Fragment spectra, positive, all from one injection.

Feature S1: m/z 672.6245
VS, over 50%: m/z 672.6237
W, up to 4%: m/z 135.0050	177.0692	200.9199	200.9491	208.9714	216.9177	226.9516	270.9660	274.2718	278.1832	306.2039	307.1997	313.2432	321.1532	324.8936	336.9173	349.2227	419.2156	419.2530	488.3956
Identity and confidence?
Ion formula C42H83NNaO3+; adduct and structure open. Another ion of the same compound would help confirm this. RT 9.6 min.

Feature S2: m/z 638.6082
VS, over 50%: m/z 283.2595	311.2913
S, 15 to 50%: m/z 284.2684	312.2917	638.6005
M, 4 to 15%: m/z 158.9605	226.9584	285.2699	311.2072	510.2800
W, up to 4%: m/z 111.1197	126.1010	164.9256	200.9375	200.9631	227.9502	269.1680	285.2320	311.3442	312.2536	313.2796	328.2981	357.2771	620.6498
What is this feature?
Tentative composition C40H80NO4+. This scan alone may not settle the call. Confidence 0.84. RT 9.6 min.
Peaks:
- 311.2913 C20H39O2+
- 638.6005 C40H80NO4+ (precursor)

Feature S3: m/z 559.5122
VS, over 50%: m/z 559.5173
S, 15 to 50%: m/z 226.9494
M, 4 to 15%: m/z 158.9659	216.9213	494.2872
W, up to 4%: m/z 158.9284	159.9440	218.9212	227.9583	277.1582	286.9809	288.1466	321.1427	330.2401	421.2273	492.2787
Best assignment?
Likely inorganic or metal-containing ion. Confidence 0.80. RT 9.8 min.

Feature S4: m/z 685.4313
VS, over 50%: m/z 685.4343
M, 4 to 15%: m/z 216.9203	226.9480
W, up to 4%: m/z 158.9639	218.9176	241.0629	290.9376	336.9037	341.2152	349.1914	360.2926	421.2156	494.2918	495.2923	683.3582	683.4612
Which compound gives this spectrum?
Ion formula C42H63NaO4P+; adduct and structure open. Another ion of the same compound would help confirm this. RT 9.8 min.

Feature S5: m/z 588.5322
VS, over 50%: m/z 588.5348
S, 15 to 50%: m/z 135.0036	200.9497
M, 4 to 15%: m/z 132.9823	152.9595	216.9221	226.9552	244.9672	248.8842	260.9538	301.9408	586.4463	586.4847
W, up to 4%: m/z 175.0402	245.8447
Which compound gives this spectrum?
Tentative composition C38H70NO3+. This scan alone may not settle the call. RT 9.9 min.

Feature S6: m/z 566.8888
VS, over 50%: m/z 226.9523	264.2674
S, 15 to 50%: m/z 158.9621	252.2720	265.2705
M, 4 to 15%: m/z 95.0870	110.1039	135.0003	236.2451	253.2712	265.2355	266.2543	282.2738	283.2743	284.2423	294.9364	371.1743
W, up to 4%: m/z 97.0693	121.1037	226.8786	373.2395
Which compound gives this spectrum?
Likely inorganic or metal-containing ion. This scan alone may not settle the call. Confidence 0.75. RT 9.9 min.

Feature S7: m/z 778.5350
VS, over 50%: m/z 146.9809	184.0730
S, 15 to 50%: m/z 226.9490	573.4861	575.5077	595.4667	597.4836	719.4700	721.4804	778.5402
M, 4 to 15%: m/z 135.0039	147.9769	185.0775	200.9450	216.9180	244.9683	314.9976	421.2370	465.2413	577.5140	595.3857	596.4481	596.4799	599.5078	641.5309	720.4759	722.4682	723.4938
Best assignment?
Tentative composition C42H78NNaO8P+. Confidence 0.59. RT 10.1 min.
Peaks:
- 135.0039 C5H4NaO3+
- 146.9809 C2H5NaO4P+
- 147.9769 CH4NNaO4P+
- 599.5078 C34H73NaO4P+
- 721.4804 C39H71NaO8P+ (loss of C3H7N)
- 722.4682 C38H70NNaO8P+ (loss of C4H8)
- 778.5402 C42H78NNaO8P+ (precursor)

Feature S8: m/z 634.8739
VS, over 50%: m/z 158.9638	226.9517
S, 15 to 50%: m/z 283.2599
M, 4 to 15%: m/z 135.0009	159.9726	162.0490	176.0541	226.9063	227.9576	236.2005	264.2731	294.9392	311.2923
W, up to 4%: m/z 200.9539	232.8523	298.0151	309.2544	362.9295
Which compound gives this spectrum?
Likely inorganic or metal-containing ion. Confidence 0.80. RT 10.1 min.

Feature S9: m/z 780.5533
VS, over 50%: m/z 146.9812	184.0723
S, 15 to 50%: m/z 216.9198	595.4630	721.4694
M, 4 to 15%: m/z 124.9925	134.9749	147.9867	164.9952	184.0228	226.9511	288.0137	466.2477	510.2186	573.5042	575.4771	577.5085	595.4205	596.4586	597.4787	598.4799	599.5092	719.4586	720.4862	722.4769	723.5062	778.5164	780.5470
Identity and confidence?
Tentative composition C44H79NO8P+. RT 10.1 min.

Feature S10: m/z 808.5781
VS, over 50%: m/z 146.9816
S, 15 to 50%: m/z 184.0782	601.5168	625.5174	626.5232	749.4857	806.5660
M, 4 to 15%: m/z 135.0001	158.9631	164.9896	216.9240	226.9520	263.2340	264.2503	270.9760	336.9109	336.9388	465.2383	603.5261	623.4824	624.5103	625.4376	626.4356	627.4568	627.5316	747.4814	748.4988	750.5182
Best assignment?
Tentative composition C46H83NO8P+. Some main peaks are unassigned, so the spectrum may be mixed. RT 10.2 min.

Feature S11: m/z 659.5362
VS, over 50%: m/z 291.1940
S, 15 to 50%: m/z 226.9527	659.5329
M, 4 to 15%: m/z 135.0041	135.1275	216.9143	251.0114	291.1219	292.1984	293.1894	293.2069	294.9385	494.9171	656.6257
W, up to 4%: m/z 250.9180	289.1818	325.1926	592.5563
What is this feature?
Tentative composition C40H76KO4+. Another ion of the same compound would help confirm this. RT 10.2 min.

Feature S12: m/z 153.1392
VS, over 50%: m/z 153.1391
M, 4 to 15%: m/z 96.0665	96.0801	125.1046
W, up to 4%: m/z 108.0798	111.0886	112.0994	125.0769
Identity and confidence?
Ion formula C9H17N2+; adduct and structure open. This scan alone may not settle the call. RT 10.3 min.

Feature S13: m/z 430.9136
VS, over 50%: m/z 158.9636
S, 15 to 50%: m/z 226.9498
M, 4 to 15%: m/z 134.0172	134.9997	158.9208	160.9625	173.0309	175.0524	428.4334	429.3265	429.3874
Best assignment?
Likely inorganic or metal-containing ion. Confidence 0.80. RT 10.4 min.

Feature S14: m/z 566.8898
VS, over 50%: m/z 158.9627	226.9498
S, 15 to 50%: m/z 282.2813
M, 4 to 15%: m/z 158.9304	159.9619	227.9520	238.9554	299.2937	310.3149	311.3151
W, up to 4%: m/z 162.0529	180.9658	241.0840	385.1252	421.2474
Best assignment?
Reads as salt cluster ion (C8O8F12Na5+). Confidence 0.86. RT 10.6 min.

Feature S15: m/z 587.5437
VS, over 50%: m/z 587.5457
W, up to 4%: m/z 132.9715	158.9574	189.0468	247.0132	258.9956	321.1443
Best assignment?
Likely inorganic or metal-containing ion. This scan alone may not settle the call. Confidence 0.76. RT 10.6 min.

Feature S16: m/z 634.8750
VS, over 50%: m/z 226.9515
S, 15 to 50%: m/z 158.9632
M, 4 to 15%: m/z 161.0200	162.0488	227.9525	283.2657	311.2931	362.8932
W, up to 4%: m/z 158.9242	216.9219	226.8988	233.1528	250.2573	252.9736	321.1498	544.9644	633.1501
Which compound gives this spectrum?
Likely inorganic or metal-containing ion. Confidence 0.80. RT 10.7 min.

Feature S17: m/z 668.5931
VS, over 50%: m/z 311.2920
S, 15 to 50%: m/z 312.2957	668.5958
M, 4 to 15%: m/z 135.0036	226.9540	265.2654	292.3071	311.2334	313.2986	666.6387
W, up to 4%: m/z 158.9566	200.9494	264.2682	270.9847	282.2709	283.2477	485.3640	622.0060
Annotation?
Tentative composition C44H78NO3+. This scan alone may not settle the call. Confidence 0.71. RT 10.7 min.
Peaks:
- 311.2920 C20H39O2+
- 668.5958 C44H78NO3+ (precursor)

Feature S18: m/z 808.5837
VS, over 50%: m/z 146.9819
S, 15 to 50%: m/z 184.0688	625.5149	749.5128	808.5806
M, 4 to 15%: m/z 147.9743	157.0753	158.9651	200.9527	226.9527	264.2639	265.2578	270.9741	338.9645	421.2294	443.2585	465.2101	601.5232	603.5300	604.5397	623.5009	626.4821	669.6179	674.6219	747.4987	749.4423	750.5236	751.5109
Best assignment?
Tentative composition C46H83NO8P+. Some main peaks are unassigned, so the spectrum may be mixed. RT 10.7 min.

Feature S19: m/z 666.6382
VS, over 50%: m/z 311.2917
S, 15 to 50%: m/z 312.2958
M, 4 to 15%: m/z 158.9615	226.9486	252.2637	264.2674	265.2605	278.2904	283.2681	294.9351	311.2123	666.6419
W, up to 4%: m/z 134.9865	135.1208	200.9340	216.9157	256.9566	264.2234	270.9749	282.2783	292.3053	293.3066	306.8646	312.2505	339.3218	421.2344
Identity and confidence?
Tentatively the lipid Cer 42:1;O3 (C42H83NO4, [M+H]+). This scan alone may not settle the call. Confidence 0.54. RT 10.8 min.
Peaks:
- 264.2674 C18H34N+
- 311.2917 C20H39O2+
- 666.6419 C42H84NO4+ (precursor)

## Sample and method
Source given for the study: animalia
Instrument: maXis
Preparation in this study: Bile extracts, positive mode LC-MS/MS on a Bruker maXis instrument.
Material: bile
Method: positive mode LC-MS/MS, maXis
Title: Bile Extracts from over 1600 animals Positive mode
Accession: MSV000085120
